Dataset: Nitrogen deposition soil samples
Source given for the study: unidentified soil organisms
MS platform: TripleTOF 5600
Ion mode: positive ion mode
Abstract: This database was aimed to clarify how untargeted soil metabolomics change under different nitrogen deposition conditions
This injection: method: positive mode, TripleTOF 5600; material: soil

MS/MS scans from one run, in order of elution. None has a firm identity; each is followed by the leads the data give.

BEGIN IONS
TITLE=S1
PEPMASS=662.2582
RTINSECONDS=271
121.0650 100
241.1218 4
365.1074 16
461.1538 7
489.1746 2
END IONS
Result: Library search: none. Candidate ion formulas, none certain: C34H41NNaO11+, score 0.22.

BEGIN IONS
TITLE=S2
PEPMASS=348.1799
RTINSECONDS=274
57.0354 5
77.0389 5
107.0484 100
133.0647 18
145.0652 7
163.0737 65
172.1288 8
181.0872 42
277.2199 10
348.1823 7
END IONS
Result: Tentatively OCC(O)COc1ccc(Cc2ccc(OCC3CO3)cc2)cc1 (C19H22O5, [M+NH4]+). Class: Benzene and substituted derivatives. Confidence 0.61.
Chance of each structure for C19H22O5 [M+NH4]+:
0.61 OCC(O)COc1ccc(Cc2ccc(OCC3CO3)cc2)cc1
0.39 none of these

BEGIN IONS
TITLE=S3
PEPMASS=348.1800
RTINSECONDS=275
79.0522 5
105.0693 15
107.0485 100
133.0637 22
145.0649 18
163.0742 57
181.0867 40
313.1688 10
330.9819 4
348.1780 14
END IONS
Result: Tentatively OCC(O)COc1ccc(Cc2ccc(OCC3CO3)cc2)cc1 (C19H22O5, [M+NH4]+). Class: Benzene and substituted derivatives. Confidence 0.61.
Chance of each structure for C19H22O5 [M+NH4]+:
0.61 OCC(O)COc1ccc(Cc2ccc(OCC3CO3)cc2)cc1
0.39 none of these

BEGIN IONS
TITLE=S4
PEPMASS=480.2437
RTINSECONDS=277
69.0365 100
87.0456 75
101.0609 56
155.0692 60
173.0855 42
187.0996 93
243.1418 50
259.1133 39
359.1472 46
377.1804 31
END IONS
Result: Ion formula C21H38NO11+; adduct and structure open. This scan alone may not settle the call.

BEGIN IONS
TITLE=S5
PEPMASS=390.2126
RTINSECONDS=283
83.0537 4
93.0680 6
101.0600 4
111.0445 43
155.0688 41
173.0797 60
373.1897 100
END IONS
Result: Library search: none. No confident formula.

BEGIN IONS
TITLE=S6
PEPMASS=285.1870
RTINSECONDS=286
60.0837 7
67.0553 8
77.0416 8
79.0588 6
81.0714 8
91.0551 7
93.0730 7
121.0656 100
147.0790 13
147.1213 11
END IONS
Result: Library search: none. Candidate ion formulas, none certain: C19H25O2+, score 0.31. Low-mass fragments fit 121.0656 C8H9O+, 91.0551 C7H7+, 67.0553 C5H7+.

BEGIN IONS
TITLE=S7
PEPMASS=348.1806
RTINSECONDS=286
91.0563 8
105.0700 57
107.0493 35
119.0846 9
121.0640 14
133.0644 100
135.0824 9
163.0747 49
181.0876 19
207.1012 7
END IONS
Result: Ion C19H26NO5+, likely [M+NH4]+ of C19H22O5; structure open. Confidence 0.74.
Chance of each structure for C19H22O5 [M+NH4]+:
0.09 OCC(O)COc1ccc(Cc2ccc(OCC3CO3)cc2)cc1
0.06 OCC(O)COc1ccccc1Cc1ccccc1OCC1CO1
0.05 OCC(O)COc1ccccc1Cc1ccc(OCC2CO2)cc1
0.80 none of these

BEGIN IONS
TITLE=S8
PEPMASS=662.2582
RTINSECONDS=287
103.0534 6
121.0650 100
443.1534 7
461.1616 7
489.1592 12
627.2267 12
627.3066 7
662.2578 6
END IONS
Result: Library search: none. Candidate ion formulas, none certain: C36H40NO11+, score 0.14.

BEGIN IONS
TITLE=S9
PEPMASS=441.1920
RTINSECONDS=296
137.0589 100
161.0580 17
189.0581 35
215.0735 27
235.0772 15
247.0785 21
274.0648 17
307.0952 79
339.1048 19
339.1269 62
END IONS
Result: Tentatively COc1cc(C2Oc3c(OC)cc(C=CC=O)cc3C2COC(=O)CC(C)C)ccc1O (C25H28O7, [M+H]+).

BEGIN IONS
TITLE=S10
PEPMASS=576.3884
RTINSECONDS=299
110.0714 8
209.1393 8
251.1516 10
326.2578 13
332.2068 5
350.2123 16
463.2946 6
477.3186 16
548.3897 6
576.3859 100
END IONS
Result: Ion C29H50N7O5+, likely [M+H]+ of C29H49N7O5; structure open. Class: Carboxylic acids and derivatives. This scan alone may not settle the call. Confidence 0.79.

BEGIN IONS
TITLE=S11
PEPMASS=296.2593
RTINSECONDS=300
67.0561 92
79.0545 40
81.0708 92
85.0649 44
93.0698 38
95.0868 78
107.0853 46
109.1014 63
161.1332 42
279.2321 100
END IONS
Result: Ion formula C18H34NO2+; adduct and structure open.

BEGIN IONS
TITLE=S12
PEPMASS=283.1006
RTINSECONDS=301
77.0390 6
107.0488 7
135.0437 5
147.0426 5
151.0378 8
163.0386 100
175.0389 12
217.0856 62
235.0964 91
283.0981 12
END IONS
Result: Tentatively Eurothiocin A, CSC(=O)c1c(C)cc2c(c1O)CC(C(C)(C)O)O2 or a related isomer (C14H18O4S, [M+H]+). Class: Benzene and substituted derivatives. Confidence 0.50.
Chance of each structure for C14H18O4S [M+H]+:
0.20 Eurothiocin A, CSC(=O)c1c(C)cc2c(c1O)CC(C(C)(C)O)O2
0.04 CSC(=O)c1c(C)cc2c(c1O)CC(O)C(C)(C)O2
0.76 none of these

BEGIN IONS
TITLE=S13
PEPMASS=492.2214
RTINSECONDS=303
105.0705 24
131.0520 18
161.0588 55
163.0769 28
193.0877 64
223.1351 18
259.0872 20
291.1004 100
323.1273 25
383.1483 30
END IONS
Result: Ion formula probably C25H34NO9+. This ion alone may not settle the call.

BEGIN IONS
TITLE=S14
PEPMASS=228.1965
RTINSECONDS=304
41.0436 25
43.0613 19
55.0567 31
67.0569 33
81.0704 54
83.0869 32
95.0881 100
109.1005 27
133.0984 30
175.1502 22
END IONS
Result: Ion formula C13H26NO2+; adduct and structure open. This scan alone may not settle the call. Some main peaks are unassigned, so the spectrum may be mixed.

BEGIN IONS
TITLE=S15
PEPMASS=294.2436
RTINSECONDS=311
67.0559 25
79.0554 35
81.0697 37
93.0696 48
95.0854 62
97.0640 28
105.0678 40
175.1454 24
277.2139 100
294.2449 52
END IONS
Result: Ion formula C18H32NO2+; adduct and structure open.
